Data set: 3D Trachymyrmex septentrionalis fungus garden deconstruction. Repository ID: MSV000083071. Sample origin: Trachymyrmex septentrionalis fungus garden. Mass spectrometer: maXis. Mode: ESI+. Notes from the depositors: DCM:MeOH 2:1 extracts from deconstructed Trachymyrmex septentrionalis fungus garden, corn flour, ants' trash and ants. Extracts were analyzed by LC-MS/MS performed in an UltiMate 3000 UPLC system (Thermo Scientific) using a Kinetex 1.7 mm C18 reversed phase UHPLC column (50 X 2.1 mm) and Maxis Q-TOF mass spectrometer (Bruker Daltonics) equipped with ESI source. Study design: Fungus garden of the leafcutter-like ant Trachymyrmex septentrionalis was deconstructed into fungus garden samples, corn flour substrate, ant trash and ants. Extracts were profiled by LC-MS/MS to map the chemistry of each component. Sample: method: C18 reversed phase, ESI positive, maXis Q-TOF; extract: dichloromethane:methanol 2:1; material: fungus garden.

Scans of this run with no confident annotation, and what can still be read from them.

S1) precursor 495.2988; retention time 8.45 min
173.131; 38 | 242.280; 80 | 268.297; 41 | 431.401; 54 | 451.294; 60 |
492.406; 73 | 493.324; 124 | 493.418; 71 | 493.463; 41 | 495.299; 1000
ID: Ion formula C29H45NaO3P+; adduct and structure open. This ion alone may not settle the call.

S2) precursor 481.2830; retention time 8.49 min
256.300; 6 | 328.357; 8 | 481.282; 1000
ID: Ion formula C28H43NaO3P+; adduct and structure open. This ion alone may not settle the call.

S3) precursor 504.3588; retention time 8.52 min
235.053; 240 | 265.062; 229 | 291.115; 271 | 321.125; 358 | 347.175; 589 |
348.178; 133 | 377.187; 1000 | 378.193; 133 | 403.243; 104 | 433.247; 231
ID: Tentative composition C30H51NO3P+. Some main peaks are unassigned, so the spectrum may be mixed.
